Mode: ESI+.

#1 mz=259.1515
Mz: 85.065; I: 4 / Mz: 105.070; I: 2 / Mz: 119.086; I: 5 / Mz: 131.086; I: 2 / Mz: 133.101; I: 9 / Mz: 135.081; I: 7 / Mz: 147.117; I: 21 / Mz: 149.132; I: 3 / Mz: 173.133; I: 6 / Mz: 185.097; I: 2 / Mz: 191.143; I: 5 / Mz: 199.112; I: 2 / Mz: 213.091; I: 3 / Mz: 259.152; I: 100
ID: Ion formula C11H24NaO5+; adduct and structure open. This ion alone may not settle the call. RT = 221 s

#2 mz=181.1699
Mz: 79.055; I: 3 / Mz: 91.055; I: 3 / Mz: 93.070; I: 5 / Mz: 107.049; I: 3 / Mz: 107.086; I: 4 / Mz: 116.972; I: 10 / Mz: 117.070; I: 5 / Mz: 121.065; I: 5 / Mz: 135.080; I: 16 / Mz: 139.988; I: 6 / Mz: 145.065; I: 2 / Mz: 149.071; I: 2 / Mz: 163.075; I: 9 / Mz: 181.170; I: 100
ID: Fragments with one fitting formula: 107.086 C8H11+, 93.070 C7H9+, 79.055 C6H7+. No formula scored well. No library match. RT = 209 s

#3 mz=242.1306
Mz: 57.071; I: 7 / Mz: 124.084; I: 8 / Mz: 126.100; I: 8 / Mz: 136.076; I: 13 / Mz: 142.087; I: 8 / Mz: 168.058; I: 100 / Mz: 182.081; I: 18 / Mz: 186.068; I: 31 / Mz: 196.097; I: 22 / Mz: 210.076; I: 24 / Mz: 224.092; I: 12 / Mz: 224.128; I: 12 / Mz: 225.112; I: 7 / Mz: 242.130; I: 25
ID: Tentatively threo-Dihydrobupropion, CC(NC(C)(C)C)C(O)c1cccc(Cl)c1 or a related isomer (C13H20ClNO, [M+H]+). Estimated probability 0.56. RT = 228 s.
Peak formulas, by exact mass: 242.130 precursor; 186.068 C9H13ClNO+ (loss of C4H8); 168.058 C9H11ClN+ (loss of C4H10O); 136.076 C8H10NO+; 57.071 C4H9+
Structure candidates for C13H20ClNO [M+H]+, most likely first: threo-Dihydrobupropion, CC(NC(C)(C)C)C(O)c1cccc(Cl)c1 (0.43); none of these (0.57)

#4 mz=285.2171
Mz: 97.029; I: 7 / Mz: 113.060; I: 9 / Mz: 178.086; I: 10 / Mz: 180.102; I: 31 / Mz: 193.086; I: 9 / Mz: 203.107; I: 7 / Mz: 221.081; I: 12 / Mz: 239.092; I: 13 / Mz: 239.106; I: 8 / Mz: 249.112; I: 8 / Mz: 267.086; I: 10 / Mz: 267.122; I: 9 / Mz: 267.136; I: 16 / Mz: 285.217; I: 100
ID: Fragments with one fitting formula: 113.060 C6H9O2+, 97.029 C5H5O2+. No formula scored well. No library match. RT = 217 s

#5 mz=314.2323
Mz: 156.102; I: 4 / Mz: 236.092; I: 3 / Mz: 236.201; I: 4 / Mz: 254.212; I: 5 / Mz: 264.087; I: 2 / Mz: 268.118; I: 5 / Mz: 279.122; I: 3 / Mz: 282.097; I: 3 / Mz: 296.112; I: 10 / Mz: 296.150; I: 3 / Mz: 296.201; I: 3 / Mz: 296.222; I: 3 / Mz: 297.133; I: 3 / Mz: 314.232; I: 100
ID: Precursor loses H2O to 296.222, C2H4O2 to 254.212. Fragments with one fitting formula: 156.102 C8H14NO2+. No formula scored well. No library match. RT = 232 s

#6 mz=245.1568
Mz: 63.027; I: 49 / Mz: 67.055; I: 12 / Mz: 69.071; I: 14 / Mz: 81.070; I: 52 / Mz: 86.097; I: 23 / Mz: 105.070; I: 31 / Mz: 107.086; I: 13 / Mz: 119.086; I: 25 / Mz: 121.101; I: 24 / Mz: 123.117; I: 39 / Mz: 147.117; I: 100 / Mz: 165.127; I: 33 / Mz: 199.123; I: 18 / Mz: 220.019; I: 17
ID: Fragments with one fitting formula: 123.117 C9H15+, 81.070 C6H9+, 69.071 C5H9+, 67.055 C5H7+. No formula scored well. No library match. RT = 211 s

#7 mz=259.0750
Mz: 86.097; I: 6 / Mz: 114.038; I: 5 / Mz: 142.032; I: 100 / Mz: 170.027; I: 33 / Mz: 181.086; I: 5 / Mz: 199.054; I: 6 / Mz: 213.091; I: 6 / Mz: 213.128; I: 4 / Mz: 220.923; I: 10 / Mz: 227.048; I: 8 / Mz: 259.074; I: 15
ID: Likely formula C10H14N2O4S ([M+H]+, ion C10H15N2O4S+). Estimated probability 0.83. RT = 205 s.
Peak formulas, by exact mass: 259.074 precursor; 227.048 C9H11N2O3S+ (loss of CH4O); 199.054 C8H11N2O2S+ (loss of C2H4O2); 181.086 C10H13O3+ (loss of H2N2OS); 170.027 C7H8NO2S+ (loss of C3H7NO2); 142.032 C6H8NOS+; 114.038 C5H8NS+; 86.097 C5H12N+

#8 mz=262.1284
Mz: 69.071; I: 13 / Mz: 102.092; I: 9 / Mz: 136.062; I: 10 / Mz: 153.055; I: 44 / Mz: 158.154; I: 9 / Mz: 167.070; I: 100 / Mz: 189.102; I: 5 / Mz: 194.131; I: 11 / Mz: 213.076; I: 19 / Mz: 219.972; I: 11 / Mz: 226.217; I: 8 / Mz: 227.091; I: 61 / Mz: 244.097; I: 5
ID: Likely formula C11H16O6 ([M+NH4]+, ion C11H20NO6+). Estimated probability 0.76. RT = 224 s.
Peak formulas, by exact mass: 227.091 C11H15O5+ (loss of H2O + NH3); 213.076 C10H13O5+ (loss of CH7NO); 167.070 C9H11O3+ (loss of C2H9NO3); 153.055 C8H9O3+; 69.071 C5H9+

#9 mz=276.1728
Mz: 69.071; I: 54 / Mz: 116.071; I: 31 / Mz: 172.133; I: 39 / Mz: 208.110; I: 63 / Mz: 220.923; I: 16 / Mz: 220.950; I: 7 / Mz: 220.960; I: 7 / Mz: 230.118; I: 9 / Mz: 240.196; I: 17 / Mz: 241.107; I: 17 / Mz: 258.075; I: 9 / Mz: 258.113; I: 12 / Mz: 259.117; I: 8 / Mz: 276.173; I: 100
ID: Precursor loses HCl to 240.196, C5H8 to 208.110. Fragments with one fitting formula: 116.071 C5H10NO2+, 69.071 C5H9+. No formula scored well. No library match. RT = 238 s

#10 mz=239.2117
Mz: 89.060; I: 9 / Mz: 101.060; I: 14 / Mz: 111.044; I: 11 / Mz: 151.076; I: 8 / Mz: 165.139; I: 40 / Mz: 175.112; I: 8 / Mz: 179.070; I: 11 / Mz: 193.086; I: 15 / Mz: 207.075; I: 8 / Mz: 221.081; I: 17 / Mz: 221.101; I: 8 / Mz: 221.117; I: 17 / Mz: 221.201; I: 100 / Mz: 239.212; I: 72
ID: Likely formula C14H26N2O ([M+H]+, ion C14H27N2O+). A better scan would help confirm this. Estimated probability 0.80. RT = 213 s.
Peak formulas, by exact mass: 239.212 precursor; 221.201 C14H25N2+ (loss of H2O); 165.139 C10H17N2+ (loss of C4H10O)

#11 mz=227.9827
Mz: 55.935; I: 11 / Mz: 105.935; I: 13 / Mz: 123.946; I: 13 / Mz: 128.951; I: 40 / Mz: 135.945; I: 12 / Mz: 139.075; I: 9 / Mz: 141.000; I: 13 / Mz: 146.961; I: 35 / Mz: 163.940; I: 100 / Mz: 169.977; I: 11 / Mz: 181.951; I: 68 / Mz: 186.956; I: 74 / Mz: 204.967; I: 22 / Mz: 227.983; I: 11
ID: Likely inorganic or metal-containing ion. Estimated probability 0.80. RT = 242 s

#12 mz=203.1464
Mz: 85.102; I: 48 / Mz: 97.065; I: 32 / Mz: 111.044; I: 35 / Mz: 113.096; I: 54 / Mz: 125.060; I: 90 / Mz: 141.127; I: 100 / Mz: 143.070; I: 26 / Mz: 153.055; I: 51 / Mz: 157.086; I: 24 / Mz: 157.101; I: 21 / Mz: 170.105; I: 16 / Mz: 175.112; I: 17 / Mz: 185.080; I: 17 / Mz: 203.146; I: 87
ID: Tentative composition C11H23OS+. This spectrum alone may not be enough to confirm it. RT = 226 s

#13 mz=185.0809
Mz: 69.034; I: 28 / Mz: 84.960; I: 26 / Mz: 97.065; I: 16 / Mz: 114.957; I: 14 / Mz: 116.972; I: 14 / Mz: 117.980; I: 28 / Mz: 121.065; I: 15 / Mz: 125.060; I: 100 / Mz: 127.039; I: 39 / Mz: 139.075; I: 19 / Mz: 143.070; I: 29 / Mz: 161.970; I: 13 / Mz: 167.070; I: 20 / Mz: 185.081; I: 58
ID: Likely formula C9H12O4 ([M+H]+, ion C9H13O4+). Estimated probability 0.75. RT = 206 s.
Peak formulas, by exact mass: 185.081 precursor; 167.070 C9H11O3+ (loss of H2O); 143.070 C7H11O3+ (loss of C2H2O); 139.075 C8H11O2+ (loss of CH2O2); 127.039 C6H7O3+ (loss of C3H6O); 125.060 C7H9O2+ (loss of C2H4O2); 121.065 C8H9O+ (loss of CH2O2 + H2O); 97.065 C6H9O+ (loss of C3H4O3); 69.034 C4H5O+

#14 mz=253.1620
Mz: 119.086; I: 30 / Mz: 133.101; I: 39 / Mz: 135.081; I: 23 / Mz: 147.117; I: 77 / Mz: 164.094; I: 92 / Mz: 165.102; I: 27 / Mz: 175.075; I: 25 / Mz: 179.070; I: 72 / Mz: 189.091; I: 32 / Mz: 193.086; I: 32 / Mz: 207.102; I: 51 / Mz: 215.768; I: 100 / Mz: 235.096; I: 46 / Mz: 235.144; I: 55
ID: Fragments with one fitting formula: 147.117 C11H15+, 135.081 C9H11O+, 133.101 C10H13+, 119.086 C9H11+. No formula scored well. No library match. RT = 223 s

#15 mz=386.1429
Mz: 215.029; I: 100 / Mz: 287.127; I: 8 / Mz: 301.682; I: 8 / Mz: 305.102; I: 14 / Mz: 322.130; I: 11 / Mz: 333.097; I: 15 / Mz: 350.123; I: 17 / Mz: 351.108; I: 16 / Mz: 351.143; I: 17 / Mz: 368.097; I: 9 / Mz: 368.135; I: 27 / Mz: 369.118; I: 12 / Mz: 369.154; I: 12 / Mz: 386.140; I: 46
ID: Tentative composition C17H24NO9+. A better scan would help confirm this. Estimated probability 0.61. RT = 216 s.
Peak formulas, by exact mass: 369.118 C17H21O9+ (loss of NH3); 368.135 C17H22NO8+ (loss of H2O); 351.108 C17H19O8+ (loss of H2O + NH3); 350.123 C17H20NO7+ (loss of 2 H2O); 333.097 C17H17O7+ (loss of 2 H2O + NH3); 322.130 C16H20NO6+ (loss of CH2O2 + H2O); 305.102 C16H17O6+ (loss of CH7NO3)

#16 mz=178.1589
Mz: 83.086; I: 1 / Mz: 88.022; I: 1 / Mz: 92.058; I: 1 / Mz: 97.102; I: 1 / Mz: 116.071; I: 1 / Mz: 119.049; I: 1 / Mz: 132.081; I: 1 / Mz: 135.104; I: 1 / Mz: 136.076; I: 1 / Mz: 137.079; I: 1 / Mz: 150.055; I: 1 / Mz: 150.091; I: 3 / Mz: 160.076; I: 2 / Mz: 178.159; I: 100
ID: Tentative composition C12H20N+. RT = 214 s

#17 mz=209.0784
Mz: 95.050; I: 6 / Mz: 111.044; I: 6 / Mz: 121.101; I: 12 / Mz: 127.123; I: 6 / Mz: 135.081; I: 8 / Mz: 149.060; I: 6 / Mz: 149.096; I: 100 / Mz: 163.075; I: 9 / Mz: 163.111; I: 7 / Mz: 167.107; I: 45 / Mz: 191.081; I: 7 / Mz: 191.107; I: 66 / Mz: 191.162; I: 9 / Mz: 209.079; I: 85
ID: Tentative composition C9H14NaO4+. RT = 234 s

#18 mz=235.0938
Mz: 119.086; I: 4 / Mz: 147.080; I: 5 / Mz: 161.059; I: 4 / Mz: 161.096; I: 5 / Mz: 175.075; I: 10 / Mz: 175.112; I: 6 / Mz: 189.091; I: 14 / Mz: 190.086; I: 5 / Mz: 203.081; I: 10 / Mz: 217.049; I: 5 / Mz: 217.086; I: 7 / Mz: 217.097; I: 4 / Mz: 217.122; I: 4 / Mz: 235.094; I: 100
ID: Ion formula C11H16NaO4+; adduct and structure open. This ion alone may not settle the call. RT = 229 s

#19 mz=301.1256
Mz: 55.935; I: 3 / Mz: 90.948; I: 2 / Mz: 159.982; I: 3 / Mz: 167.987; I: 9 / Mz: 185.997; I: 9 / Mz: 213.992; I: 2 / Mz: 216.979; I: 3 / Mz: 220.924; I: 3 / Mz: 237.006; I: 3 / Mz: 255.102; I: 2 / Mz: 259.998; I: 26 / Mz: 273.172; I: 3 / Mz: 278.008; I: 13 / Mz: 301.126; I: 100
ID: Tentative composition C12H22NaO7+. This ion alone may not settle the call. RT = 204 s

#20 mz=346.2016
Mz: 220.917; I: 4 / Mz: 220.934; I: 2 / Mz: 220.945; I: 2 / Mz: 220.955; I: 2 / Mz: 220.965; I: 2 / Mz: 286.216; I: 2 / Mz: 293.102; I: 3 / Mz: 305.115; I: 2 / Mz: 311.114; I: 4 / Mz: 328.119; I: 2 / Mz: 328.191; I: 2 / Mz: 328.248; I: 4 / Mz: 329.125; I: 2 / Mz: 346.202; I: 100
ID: Precursor loses H2O to 328.191. No formula scored well. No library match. RT = 209 s

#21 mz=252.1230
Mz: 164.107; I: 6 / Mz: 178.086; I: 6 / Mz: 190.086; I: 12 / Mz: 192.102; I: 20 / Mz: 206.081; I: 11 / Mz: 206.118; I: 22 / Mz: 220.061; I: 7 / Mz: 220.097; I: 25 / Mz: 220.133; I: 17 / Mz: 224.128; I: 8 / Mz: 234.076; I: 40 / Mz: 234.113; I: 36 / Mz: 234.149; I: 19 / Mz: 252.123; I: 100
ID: Likely formula C13H17NO4 ([M+H]+, ion C13H18NO4+). Estimated probability 0.89. RT = 230 s.
Peak formulas, by exact mass: 252.123 precursor; 234.113 C13H16NO3+ (loss of H2O); 224.128 C12H18NO3+ (loss of CO); 220.097 C12H14NO3+ (loss of CH4O); 206.118 C12H16NO2+ (loss of CH2O2); 206.081 C11H12NO3+ (loss of C2H6O); 192.102 C11H14NO2+ (loss of C2H4O2); 190.086 C11H12NO2+ (loss of C2H6O2); 178.086 C10H12NO2+ (loss of C3H6O2); 164.107 C10H14NO+ (loss of C3H4O3)

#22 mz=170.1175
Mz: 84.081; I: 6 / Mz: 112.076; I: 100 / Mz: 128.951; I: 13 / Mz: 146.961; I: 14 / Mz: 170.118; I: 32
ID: Likely formula C9H15NO2 ([M+H]+, ion C9H16NO2+). Estimated probability 0.76. RT = 210 s.
Peak formulas, by exact mass: 170.118 precursor; 112.076 C6H10NO+ (loss of C3H6O); 84.081 C5H10N+ (loss of C4H6O2)

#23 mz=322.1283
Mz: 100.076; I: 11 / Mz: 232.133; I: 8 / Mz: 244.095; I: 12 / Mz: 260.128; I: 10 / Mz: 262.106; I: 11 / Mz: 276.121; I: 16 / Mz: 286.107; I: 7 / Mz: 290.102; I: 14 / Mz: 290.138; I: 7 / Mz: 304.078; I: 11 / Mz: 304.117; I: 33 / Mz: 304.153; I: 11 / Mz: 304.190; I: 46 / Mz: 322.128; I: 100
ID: Tentative composition C16H20NO6+. Estimated probability 0.70. RT = 238 s.
Peak formulas, by exact mass: 322.128 precursor; 304.117 C16H18NO5+ (loss of H2O); 290.102 C15H16NO5+ (loss of CH4O); 286.107 C16H16NO4+ (loss of 2 H2O); 260.128 C15H18NO3+ (loss of CH2O3); 244.095 C11H16O6+•; 232.133 C14H18NO2+ (loss of C2H2O4); 100.076 C5H10NO+

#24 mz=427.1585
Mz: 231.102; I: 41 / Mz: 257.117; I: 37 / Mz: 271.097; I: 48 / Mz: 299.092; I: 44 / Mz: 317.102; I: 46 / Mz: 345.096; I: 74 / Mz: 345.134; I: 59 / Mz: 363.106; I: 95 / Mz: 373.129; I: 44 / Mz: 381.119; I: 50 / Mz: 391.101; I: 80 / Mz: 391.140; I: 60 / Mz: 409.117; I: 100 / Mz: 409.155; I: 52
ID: Likely formula C20H26O10 ([M+H]+, ion C20H27O10+). Estimated probability 0.92. RT = 222 s.
Peak formulas, by exact mass: 391.140 C20H23O8+ (loss of 2 H2O); 381.119 C18H21O9+ (loss of C2H6O); 373.129 C20H21O7+ (loss of 3 H2O); 345.134 C19H21O6+ (loss of CH6O4); 345.096 C18H17O7+ (loss of C2H10O3); 317.102 C17H17O6+; 299.092 C17H15O5+; 257.117 C16H17O3+; 231.102 C14H15O3+

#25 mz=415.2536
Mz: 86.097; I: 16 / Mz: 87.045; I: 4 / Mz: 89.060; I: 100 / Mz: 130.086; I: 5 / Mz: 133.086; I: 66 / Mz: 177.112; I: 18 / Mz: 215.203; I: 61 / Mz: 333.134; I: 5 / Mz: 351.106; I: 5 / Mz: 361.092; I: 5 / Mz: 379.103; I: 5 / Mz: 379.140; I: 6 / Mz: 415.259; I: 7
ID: Fragments with one fitting formula: 133.086 C6H13O3+, 89.060 C4H9O2+, 86.097 C5H12N+. Often a marker: 133.086 (polyethylene glycol unit), 89.060 (polyethylene glycol unit), 86.097 (leucine or isoleucine immonium); isomers are possible. No formula scored well. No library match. RT = 205 s

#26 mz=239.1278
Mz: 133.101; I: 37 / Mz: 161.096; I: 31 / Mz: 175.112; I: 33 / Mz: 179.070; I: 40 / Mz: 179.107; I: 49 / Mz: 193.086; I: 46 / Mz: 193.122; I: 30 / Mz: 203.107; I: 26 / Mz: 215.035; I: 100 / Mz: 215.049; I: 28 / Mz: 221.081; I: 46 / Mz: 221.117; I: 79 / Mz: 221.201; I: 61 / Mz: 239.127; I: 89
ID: Likely formula C13H18O4 ([M+H]+, ion C13H19O4+). Estimated probability 0.92. RT = 233 s.
Peak formulas, by exact mass: 239.127 precursor; 221.117 C13H17O3+ (loss of H2O); 203.107 C13H15O2+ (loss of 2 H2O); 193.122 C12H17O2+ (loss of CH2O2); 193.086 C11H13O3+ (loss of C2H6O); 179.107 C11H15O2+ (loss of C2H4O2); 179.070 C10H11O3+ (loss of C3H8O); 175.112 C12H15O+ (loss of CH2O2 + H2O); 161.096 C11H13O+ (loss of C2H6O3); 133.101 C10H13+

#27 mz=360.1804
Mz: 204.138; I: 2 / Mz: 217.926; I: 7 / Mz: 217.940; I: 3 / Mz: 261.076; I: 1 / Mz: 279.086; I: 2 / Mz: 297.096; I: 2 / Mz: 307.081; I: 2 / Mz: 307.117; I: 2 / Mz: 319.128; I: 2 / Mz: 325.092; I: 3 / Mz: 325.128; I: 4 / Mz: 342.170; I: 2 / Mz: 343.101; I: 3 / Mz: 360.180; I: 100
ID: Precursor loses H2O to 342.170. No formula scored well. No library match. RT = 218 s

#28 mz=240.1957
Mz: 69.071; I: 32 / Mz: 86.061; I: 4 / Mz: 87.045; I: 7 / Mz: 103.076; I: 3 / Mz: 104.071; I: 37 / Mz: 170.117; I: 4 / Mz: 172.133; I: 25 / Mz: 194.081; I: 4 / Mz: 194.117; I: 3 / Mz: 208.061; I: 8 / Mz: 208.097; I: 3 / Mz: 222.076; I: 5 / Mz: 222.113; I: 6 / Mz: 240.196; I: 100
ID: Likely formula C14H25NO2 ([M+H]+, ion C14H26NO2+). Estimated probability 0.83. RT = 208 s.
Peak formulas, by exact mass: 240.196 precursor; 172.133 C9H18NO2+ (loss of C5H8); 170.117 C9H16NO2+ (loss of C5H10); 104.071 C4H10NO2+; 103.076 C5H11O2+; 87.045 C4H7O2+; 86.061 C4H8NO+; 69.071 C5H9+

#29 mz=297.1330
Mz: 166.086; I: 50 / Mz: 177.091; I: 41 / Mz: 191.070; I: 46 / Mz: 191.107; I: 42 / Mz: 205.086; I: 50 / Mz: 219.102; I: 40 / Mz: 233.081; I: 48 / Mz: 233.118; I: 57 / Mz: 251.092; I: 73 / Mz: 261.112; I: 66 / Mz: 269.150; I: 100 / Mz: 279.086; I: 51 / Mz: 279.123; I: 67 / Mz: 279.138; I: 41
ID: Ion formula C15H21O6+; adduct and structure open. Estimated probability 0.93. RT = 230 s.
Peak formulas, by exact mass: 279.123 C15H19O5+ (loss of H2O); 261.112 C15H17O4+ (loss of 2 H2O); 251.092 C13H15O5+ (loss of C2H6O); 233.118 C14H17O3+ (loss of CH2O2 + H2O); 233.081 C13H13O4+ (loss of C2H8O2); 219.102 C13H15O3+ (loss of C2H6O3); 205.086 C12H13O3+ (loss of C3H8O3); 191.107 C12H15O2+; 191.070 C11H11O3+; 177.091 C11H13O2+

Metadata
Source given for the study: environmental samples
Extract: PPL solid-phase extraction
Material: algae extract 45% in marine DOM
Method: laboratory 8
Project: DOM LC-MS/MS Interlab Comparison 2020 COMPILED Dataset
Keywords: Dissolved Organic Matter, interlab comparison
